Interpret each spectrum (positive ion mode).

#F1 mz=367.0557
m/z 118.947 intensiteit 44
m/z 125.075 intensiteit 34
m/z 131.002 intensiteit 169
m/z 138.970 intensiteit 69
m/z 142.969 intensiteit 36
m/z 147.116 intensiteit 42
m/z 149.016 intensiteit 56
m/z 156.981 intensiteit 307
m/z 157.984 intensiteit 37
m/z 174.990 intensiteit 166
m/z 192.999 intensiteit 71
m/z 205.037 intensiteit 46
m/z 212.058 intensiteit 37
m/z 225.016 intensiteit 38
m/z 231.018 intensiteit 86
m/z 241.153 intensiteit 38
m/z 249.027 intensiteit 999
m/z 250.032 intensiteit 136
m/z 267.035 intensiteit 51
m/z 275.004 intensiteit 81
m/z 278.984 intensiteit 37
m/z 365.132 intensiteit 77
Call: Ranked ion formulas (unconfirmed): C11H16N2O10P+ 0.22. RT 0.5 min.

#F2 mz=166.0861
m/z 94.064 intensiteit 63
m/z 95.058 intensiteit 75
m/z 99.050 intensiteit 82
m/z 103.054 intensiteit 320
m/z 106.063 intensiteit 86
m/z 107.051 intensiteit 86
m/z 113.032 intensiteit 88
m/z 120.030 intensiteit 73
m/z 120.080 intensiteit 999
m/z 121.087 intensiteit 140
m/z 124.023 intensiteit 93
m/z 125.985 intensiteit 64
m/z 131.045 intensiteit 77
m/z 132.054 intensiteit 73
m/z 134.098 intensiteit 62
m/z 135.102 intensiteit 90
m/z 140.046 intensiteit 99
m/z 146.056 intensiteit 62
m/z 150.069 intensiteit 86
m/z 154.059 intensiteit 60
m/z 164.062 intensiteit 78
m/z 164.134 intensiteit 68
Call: Ion C9H12NO2+, likely [M+H]+ of C9H11NO2; structure open. RT 0.8 min.
Peaks:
- 120.080: C8H10N+ (CH2O2 lost)
- 103.054: C8H7+ (CH5NO2 lost)
- 94.064: C6H8N+ (C3H4O2 lost)

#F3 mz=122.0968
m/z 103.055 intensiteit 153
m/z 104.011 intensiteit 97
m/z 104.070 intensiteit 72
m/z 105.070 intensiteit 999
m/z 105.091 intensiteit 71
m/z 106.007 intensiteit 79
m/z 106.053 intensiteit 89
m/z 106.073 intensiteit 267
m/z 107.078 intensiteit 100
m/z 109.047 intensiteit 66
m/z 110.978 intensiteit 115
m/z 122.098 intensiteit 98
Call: Ion formula C8H12N+; adduct and structure open. This scan alone may not settle the call. RT 0.9 min.
Peaks:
- 122.098: precursor
- 105.070: C8H9+ (NH3 lost)

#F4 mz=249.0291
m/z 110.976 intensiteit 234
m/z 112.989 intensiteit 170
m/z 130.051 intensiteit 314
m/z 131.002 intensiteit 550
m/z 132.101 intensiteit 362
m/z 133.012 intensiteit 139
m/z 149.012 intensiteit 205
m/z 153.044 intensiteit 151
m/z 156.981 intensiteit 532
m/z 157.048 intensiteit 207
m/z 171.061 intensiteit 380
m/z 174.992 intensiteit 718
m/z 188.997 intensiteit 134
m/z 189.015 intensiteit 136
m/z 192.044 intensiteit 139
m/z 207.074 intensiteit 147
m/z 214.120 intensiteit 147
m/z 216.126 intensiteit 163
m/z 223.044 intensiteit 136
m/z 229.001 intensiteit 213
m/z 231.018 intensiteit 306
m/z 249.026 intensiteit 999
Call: Precursor loses H2O to 231.018. Ranked ion formulas (unconfirmed): C6H9N4O5S+ 0.10. RT 0.4 min.

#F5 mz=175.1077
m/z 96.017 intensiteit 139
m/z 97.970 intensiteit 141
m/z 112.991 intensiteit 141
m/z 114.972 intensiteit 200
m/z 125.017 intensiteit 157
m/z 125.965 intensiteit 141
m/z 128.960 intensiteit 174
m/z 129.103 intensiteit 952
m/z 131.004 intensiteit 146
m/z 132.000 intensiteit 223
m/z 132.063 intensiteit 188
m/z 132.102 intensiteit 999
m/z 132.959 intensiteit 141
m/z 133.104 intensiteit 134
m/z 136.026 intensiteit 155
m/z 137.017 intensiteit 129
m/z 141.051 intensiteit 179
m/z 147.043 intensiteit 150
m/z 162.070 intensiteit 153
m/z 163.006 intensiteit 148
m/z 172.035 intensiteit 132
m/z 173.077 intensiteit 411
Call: Ion C7H15N2O3+, likely [M+H]+ of C7H14N2O3; structure open. Much of the strong signal is not assigned to this ion. RT 2.3 min.

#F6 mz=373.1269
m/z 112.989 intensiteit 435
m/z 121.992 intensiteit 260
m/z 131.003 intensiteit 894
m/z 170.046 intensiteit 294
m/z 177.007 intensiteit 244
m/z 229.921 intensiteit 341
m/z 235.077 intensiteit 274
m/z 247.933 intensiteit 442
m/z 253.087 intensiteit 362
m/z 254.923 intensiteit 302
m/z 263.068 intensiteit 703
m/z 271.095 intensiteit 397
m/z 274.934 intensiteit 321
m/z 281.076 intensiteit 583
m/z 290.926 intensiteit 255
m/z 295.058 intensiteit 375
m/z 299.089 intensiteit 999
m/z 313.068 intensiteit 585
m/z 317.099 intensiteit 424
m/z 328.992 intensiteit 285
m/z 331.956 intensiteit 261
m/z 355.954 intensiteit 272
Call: Precursor loses C8H13NO5 to 170.046. Ranked ion formulas (unconfirmed): C16H25N2O4S2+ 0.12. RT 2.5 min.

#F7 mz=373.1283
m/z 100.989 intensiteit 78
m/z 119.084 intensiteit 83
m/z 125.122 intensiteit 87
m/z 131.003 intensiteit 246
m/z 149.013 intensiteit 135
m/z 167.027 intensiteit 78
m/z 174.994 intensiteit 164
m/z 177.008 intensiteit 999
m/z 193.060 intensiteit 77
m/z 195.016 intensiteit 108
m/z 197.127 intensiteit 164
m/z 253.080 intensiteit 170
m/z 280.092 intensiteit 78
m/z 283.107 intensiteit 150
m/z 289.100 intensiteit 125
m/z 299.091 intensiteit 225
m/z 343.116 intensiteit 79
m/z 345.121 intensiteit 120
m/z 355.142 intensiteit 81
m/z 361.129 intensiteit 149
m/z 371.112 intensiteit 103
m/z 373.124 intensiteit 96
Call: Ranked ion formulas (unconfirmed): C12H25N2O9S+ 0.10. RT 1.9 min.

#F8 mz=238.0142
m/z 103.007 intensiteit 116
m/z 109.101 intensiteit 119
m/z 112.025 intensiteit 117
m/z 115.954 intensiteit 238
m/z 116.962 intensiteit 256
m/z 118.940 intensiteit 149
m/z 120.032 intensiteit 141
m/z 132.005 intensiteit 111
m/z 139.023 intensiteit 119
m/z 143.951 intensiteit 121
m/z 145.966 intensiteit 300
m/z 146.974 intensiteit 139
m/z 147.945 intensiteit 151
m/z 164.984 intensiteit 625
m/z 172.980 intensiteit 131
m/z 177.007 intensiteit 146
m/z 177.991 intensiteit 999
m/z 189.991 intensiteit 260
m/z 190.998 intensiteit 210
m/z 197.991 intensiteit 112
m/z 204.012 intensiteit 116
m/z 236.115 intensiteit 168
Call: Precursor loses C2H4O2 to 177.991. Ranked ion formulas (unconfirmed): C5H8N3O6S+ 0.09. RT 0.3 min.

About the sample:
Sample origin: Lactobacillus fermentum
MS platform: maXis
Sample metadata: material: biofilm extract
Study: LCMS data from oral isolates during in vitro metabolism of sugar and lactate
Tags: oral bacteria
